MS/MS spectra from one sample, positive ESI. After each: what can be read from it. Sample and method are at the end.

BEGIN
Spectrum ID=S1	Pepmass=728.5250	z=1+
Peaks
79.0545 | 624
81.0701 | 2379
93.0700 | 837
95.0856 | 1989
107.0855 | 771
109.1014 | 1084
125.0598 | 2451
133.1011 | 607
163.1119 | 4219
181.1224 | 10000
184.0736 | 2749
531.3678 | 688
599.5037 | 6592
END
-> Ion formula probably C40H75NO8P+. This scan alone may not settle the call. Retention time: 5.2 min.
Fragment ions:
79.0545 C6H7+
81.0701 C6H9+
93.0700 C7H9+
95.0856 C7H11+
107.0855 C8H11+
109.1014 C8H13+
125.0598 C7H9O2+
133.1011 C10H13+
163.1119 C11H15O+
181.1224 C11H17O2+
184.0736 C5H15NO4P+
599.5037 C39H67O4+

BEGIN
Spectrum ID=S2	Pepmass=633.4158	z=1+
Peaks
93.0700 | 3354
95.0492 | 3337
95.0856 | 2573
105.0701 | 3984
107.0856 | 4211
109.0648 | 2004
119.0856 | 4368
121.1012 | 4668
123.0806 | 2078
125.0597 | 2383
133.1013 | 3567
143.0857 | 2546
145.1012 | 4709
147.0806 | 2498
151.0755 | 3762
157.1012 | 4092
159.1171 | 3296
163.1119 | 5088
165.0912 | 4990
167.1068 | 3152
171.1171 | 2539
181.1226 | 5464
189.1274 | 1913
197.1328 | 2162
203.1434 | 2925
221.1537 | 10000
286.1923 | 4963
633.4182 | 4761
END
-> Ion formula probably C40H57O6+. Retention time: 5.2 min.
Fragment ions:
93.0700 C7H9+
95.0492 C6H7O+
95.0856 C7H11+
105.0701 C8H9+
107.0856 C8H11+
109.0648 C7H9O+
119.0856 C9H11+
121.1012 C9H13+
123.0806 C8H11O+
125.0597 C7H9O2+
133.1013 C10H13+
143.0857 C11H11+
145.1012 C11H13+
147.0806 C10H11O+
151.0755 C9H11O2+
157.1012 C12H13+
159.1171 C12H15+
163.1119 C11H15O+
165.0912 C10H13O2+
167.1068 C10H15O2+
171.1171 C13H15+
181.1226 C11H17O2+
189.1274 C13H17O+
197.1328 C15H17+
203.1434 C14H19O+
221.1537 C14H21O2+
286.1923 C19H26O2+•
633.4182 C40H57O6+ (precursor)

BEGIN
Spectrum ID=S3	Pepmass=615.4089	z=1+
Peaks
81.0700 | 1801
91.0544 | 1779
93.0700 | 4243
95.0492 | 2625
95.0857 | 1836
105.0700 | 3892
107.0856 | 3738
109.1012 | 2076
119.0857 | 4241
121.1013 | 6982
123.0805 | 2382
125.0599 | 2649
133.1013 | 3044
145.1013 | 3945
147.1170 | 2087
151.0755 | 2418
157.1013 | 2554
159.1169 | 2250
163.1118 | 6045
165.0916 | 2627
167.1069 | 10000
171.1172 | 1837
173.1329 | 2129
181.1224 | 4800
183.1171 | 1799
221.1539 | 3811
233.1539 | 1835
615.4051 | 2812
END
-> Candidate ion formulas, none certain: C33H59O10+, score 0.28. Fragments with one fitting formula: 173.1329 C13H17+, 171.1172 C13H15+, 165.0916 C10H13O2+, 163.1118 C11H15O+, 159.1169 C12H15+, 157.1013 C12H13+, 147.1170 C11H15+, 145.1013 C11H13+, 133.1013 C10H13+, 125.0599 C7H9O2+, 123.0805 C8H11O+, 121.1013 C9H13+, 119.0857 C9H11+, 109.1012 C8H13+, 107.0856 C8H11+, 105.0700 C8H9+, 95.0857 C7H11+, 95.0492 C6H7O+, 93.0700 C7H9+, 91.0544 C7H7+, 81.0700 C6H9+. Possible markers: 91.0544 (benzyl or tropylium). Retention time: 5.3 min.

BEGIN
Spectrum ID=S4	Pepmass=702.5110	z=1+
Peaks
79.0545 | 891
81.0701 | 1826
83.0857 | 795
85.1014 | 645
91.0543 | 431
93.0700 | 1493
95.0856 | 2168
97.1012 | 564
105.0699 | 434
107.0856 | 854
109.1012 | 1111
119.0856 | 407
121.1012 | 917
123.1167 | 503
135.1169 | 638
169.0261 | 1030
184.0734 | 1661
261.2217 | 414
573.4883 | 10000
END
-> Tentatively CCC=CCC=CCC=CCCCCCCCC(=O)OC(COC(=O)CCCCCCCCCCCCCCC)COP(=O)(O)OC or a related isomer (C38H69O8P, [M+NH4]+). Class: Glycerophospholipids. Retention time: 5.3 min.
Fragment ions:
79.0545 C6H7+
81.0701 C6H9+
83.0857 C6H11+
85.1014 C6H13+
91.0543 C7H7+
93.0700 C7H9+
95.0856 C7H11+
97.1012 C7H13+
105.0699 C8H9+
107.0856 C8H11+
109.1012 C8H13+
119.0856 C9H11+
121.1012 C9H13+
123.1167 C9H15+
135.1169 C10H15+
169.0261 C4H10O5P+
184.0734 C5H15NO4P+
261.2217 C18H29O+
573.4883 C37H65O4+
Possible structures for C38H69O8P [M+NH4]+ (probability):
CCC=CCC=CCC=CCCCCCCCC(=O)OC(COC(=O)CCCCCCCCCCCCCCC)COP(=O)(O)OC, p=0.62
CCC=CCC=CCC=CCCCCCCCC(=O)OCC(COP(=O)(O)OC)OC(=O)CCCCCCCCCCCCCCC (in silico), p=0.04
something else, p=0.34

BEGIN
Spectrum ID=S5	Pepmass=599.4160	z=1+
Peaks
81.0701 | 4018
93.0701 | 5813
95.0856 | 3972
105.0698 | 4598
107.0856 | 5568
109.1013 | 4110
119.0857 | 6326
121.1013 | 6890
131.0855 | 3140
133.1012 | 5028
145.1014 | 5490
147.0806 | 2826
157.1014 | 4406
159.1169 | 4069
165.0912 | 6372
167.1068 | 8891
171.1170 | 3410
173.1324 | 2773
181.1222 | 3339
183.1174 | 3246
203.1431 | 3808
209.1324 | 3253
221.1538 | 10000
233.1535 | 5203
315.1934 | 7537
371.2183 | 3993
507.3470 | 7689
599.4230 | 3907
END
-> Fragments with one fitting formula: 173.1324 C13H17+, 171.1170 C13H15+, 159.1169 C12H15+, 157.1014 C12H13+, 145.1014 C11H13+, 133.1012 C10H13+, 131.0855 C10H11+, 121.1013 C9H13+, 119.0857 C9H11+, 109.1013 C8H13+, 107.0856 C8H11+, 105.0698 C8H9+, 95.0856 C7H11+, 93.0701 C7H9+, 81.0701 C6H9+. Retention time: 5.3 min.

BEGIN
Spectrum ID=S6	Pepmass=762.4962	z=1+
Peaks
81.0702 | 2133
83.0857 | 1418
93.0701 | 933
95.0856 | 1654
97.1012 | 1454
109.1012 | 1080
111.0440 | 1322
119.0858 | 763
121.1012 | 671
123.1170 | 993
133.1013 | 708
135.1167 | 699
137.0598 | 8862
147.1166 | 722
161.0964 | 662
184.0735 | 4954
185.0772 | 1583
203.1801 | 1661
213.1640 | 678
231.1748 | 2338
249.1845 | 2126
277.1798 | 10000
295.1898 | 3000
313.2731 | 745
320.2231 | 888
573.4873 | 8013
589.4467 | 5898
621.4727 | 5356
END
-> Fragments with one fitting formula: 147.1166 C11H15+, 135.1167 C10H15+, 133.1013 C10H13+, 123.1170 C9H15+, 121.1012 C9H13+, 119.0858 C9H11+, 111.0440 C6H7O2+, 109.1012 C8H13+, 97.1012 C7H13+, 95.0856 C7H11+, 93.0701 C7H9+, 83.0857 C6H11+, 81.0702 C6H9+. Retention time: 5.3 min.

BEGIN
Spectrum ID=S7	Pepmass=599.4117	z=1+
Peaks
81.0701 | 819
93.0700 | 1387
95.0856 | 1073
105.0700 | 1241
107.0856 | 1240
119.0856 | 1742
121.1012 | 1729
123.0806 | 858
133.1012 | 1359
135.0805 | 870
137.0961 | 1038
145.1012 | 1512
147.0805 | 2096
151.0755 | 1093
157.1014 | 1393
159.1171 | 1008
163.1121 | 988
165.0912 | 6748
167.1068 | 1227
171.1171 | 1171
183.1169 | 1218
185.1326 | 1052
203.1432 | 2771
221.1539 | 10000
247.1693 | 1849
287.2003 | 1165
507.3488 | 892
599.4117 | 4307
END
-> Ion formula probably C40H55O4+. Retention time: 5.3 min.
Fragment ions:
81.0701 C6H9+
93.0700 C7H9+
95.0856 C7H11+
105.0700 C8H9+
107.0856 C8H11+
119.0856 C9H11+
121.1012 C9H13+
123.0806 C8H11O+
133.1012 C10H13+
135.0805 C9H11O+
137.0961 C9H13O+
145.1012 C11H13+
147.0805 C10H11O+
151.0755 C9H11O2+
157.1014 C12H13+
159.1171 C12H15+
163.1121 C11H15O+
165.0912 C10H13O2+
167.1068 C10H15O2+
171.1171 C13H15+
183.1169 C14H15+
185.1326 C14H17+
203.1432 C14H19O+
221.1539 C14H21O2+
247.1693 C16H23O2+
287.2003 C19H27O2+
507.3488 C33H47O4+
599.4117 C40H55O4+ (precursor)

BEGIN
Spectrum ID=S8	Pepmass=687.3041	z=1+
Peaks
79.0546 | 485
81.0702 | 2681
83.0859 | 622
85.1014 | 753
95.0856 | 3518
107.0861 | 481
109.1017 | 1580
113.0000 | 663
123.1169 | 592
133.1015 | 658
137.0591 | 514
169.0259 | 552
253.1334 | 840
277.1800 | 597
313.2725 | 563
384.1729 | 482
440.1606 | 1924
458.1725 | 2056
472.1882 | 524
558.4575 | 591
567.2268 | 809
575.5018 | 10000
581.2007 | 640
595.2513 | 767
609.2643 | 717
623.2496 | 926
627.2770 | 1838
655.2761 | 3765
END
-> C37H43N4O9+; most likely C37H42N4O9 as [M+H]+. No structure assigned. This scan alone may not settle the call. Retention time: 5.3 min.
Fragment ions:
79.0546 C6H7+
81.0702 C6H9+
83.0859 C6H11+
85.1014 C6H13+
95.0856 C7H11+
107.0861 C8H11+
109.1017 C8H13+
123.1169 C9H15+
133.1015 C10H13+
137.0591 C8H9O2+
253.1334 C16H17N2O+
277.1800 C17H25O3+
440.1606 C26H22N3O4+
623.2496 C35H35N4O7+
655.2761 C36H39N4O8+

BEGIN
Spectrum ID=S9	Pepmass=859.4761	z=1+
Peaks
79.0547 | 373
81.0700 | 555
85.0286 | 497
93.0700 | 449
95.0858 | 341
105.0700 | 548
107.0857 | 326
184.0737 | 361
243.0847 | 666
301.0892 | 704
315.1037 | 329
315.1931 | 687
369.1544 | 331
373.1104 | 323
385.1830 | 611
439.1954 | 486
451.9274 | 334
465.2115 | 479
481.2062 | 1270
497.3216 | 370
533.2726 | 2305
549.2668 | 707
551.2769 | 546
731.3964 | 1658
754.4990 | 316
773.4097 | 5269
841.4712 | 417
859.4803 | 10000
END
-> Fragments with one fitting formula: 107.0857 C8H11+, 105.0700 C8H9+, 95.0858 C7H11+, 93.0700 C7H9+, 85.0286 C4H5O2+, 81.0700 C6H9+, 79.0547 C6H7+. Retention time: 5.3 min.

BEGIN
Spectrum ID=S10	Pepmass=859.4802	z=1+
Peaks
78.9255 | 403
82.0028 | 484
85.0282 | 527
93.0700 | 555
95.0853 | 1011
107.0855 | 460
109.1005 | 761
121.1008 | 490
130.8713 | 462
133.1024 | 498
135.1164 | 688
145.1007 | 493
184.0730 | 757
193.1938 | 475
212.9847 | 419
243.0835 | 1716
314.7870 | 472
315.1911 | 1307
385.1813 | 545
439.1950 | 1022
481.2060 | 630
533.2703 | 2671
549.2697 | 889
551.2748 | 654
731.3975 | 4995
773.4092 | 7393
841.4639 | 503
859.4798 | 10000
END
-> Fragments with one fitting formula: 145.1007 C11H13+, 135.1164 C10H15+, 121.1008 C9H13+, 107.0855 C8H11+, 95.0853 C7H11+, 93.0700 C7H9+, 85.0282 C4H5O2+. Retention time: 5.4 min.

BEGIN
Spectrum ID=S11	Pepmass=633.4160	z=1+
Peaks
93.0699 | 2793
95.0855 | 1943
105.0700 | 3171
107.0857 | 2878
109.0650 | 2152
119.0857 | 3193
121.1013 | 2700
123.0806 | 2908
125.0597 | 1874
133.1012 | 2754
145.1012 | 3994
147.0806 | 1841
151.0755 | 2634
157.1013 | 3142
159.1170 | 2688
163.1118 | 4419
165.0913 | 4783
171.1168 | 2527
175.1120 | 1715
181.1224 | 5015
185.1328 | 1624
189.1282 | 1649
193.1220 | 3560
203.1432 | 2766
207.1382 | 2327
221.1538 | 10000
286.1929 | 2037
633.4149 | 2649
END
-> Ion formula probably C40H57O6+. Retention time: 5.4 min.
Fragment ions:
93.0699 C7H9+
95.0855 C7H11+
105.0700 C8H9+
107.0857 C8H11+
109.0650 C7H9O+
119.0857 C9H11+
121.1013 C9H13+
123.0806 C8H11O+
125.0597 C7H9O2+
133.1012 C10H13+
145.1012 C11H13+
147.0806 C10H11O+
151.0755 C9H11O2+
157.1013 C12H13+
159.1170 C12H15+
163.1118 C11H15O+
165.0913 C10H13O2+
171.1168 C13H15+
175.1120 C12H15O+
181.1224 C11H17O2+
185.1328 C14H17+
189.1282 C13H17O+
193.1220 C12H17O2+
203.1432 C14H19O+
207.1382 C13H19O2+
221.1538 C14H21O2+
286.1929 C19H26O2+•
633.4149 C40H57O6+ (precursor)

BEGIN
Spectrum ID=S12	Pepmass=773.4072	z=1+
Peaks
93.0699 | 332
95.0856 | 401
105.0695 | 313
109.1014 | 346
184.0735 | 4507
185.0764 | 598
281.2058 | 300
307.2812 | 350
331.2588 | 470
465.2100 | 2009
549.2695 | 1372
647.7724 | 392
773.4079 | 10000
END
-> Fragments with one fitting formula: 109.1014 C8H13+, 105.0695 C8H9+, 95.0856 C7H11+, 93.0699 C7H9+. Retention time: 5.4 min.

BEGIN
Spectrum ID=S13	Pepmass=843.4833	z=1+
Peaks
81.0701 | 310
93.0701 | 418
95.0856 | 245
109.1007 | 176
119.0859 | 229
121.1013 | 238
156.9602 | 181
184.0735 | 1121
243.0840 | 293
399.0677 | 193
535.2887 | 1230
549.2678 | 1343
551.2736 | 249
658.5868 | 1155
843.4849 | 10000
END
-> Fragments with one fitting formula: 121.1013 C9H13+, 119.0859 C9H11+, 109.1007 C8H13+, 95.0856 C7H11+, 93.0701 C7H9+, 81.0701 C6H9+. Retention time: 5.4 min.

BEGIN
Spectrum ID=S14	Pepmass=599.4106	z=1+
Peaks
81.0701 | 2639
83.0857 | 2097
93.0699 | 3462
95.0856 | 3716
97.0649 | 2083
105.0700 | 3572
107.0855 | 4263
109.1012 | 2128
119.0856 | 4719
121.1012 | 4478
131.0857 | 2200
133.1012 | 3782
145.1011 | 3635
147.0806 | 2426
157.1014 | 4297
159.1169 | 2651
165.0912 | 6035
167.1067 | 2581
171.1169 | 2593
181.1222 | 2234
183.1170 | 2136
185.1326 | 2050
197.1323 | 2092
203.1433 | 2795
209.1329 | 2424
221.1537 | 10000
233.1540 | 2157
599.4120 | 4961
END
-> Ion formula probably C40H55O4+. Retention time: 5.4 min.
Fragment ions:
81.0701 C6H9+
83.0857 C6H11+
93.0699 C7H9+
95.0856 C7H11+
97.0649 C6H9O+
105.0700 C8H9+
107.0855 C8H11+
109.1012 C8H13+
119.0856 C9H11+
121.1012 C9H13+
131.0857 C10H11+
133.1012 C10H13+
145.1011 C11H13+
147.0806 C10H11O+
157.1014 C12H13+
159.1169 C12H15+
165.0912 C10H13O2+
167.1067 C10H15O2+
171.1169 C13H15+
181.1222 C11H17O2+
183.1170 C14H15+
185.1326 C14H17+
197.1323 C15H17+
203.1433 C14H19O+
209.1329 C16H17+
221.1537 C14H21O2+
233.1540 C15H21O2+
599.4120 C40H55O4+ (precursor)

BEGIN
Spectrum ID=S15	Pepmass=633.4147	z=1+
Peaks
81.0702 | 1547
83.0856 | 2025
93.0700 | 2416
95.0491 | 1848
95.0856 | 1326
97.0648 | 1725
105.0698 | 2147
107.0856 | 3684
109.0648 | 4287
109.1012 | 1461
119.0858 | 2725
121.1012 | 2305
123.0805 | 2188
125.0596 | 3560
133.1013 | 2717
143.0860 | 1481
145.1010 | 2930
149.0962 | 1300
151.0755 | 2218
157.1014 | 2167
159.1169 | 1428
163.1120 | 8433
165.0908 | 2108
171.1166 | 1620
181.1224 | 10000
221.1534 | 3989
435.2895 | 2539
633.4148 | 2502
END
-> C40H57O6+; most likely C40H56O6 as [M+H]+. No structure assigned. Retention time: 5.5 min.
Fragment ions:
81.0702 C6H9+
83.0856 C6H11+
93.0700 C7H9+
95.0491 C6H7O+
95.0856 C7H11+
97.0648 C6H9O+
105.0698 C8H9+
107.0856 C8H11+
109.0648 C7H9O+
109.1012 C8H13+
119.0858 C9H11+
121.1012 C9H13+
123.0805 C8H11O+
125.0596 C7H9O2+
133.1013 C10H13+
143.0860 C11H11+
145.1010 C11H13+
149.0962 C10H13O+
151.0755 C9H11O2+
157.1014 C12H13+
159.1169 C12H15+
163.1120 C11H15O+
165.0908 C10H13O2+
171.1166 C13H15+
181.1224 C11H17O2+
221.1534 C14H21O2+
435.2895 C29H39O3+
633.4148 C40H57O6+ (precursor)

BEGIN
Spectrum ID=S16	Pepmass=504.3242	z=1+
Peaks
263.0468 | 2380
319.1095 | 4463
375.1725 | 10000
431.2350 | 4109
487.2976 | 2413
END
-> Tentatively CC(C)(C)c1cc2c(c(C(C)(C)C)c1)OP(=O)(O)Oc1c(cc(C(C)(C)C)cc1C(C)(C)C)C2 (C29H43O4P, [M+NH4]+). Retention time: 5.5 min.
Fragment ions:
263.0468 C13H12O4P+
319.1095 C17H20O4P+
375.1725 C21H28O4P+
431.2350 C25H36O4P+
487.2976 C29H44O4P+
Possible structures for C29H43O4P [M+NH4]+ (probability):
CC(C)(C)c1cc2c(c(C(C)(C)C)c1)OP(=O)(O)Oc1c(cc(C(C)(C)C)cc1C(C)(C)C)C2, p=0.63
something else, p=0.37

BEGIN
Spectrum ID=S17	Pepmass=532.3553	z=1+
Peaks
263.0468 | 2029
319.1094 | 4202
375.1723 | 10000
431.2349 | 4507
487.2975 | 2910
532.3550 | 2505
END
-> Candidate ion formulas, none certain: C31H51NO4P+, score 0.39. Losses from the precursor: C2H7N to 487.2975. Retention time: 5.5 min.

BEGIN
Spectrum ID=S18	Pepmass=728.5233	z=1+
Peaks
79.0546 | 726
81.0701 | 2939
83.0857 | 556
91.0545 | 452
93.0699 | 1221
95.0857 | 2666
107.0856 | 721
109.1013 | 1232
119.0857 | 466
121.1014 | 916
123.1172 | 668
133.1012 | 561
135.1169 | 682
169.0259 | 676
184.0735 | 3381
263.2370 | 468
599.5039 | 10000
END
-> Ion formula probably C40H75NO8P+. Class: Glycerophospholipids. Retention time: 5.5 min.
Fragment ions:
79.0546 C6H7+
81.0701 C6H9+
83.0857 C6H11+
91.0545 C7H7+
93.0699 C7H9+
95.0857 C7H11+
107.0856 C8H11+
109.1013 C8H13+
119.0857 C9H11+
121.1014 C9H13+
123.1172 C9H15+
133.1012 C10H13+
135.1169 C10H15+
169.0259 C4H10O5P+
184.0735 C5H15NO4P+
263.2370 C18H31O+
599.5039 C39H67O4+

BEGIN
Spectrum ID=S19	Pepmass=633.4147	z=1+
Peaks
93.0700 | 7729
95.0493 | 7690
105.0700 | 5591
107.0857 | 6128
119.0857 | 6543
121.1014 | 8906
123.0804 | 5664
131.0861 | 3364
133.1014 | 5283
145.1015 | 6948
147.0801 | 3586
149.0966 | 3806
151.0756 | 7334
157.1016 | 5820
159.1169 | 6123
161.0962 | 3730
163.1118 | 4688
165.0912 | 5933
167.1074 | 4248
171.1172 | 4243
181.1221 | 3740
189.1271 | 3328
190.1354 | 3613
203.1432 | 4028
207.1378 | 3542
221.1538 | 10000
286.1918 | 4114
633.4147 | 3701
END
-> Ion formula probably C40H57O6+. Retention time: 5.6 min.
Fragment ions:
93.0700 C7H9+
95.0493 C6H7O+
105.0700 C8H9+
107.0857 C8H11+
119.0857 C9H11+
121.1014 C9H13+
123.0804 C8H11O+
131.0861 C10H11+
133.1014 C10H13+
145.1015 C11H13+
147.0801 C10H11O+
149.0966 C10H13O+
151.0756 C9H11O2+
157.1016 C12H13+
159.1169 C12H15+
161.0962 C11H13O+
163.1118 C11H15O+
165.0912 C10H13O2+
167.1074 C10H15O2+
171.1172 C13H15+
181.1221 C11H17O2+
189.1271 C13H17O+
190.1354 C13H18O+•
203.1432 C14H19O+
207.1378 C13H19O2+
221.1538 C14H21O2+
286.1918 C19H26O2+•
633.4147 C40H57O6+ (precursor)

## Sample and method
Source: Cucumis melo
MS platform: Q Exactive
Sample metadata: treatment: uninoculated control; material: leaf 5
Project: bacterized plants
Repository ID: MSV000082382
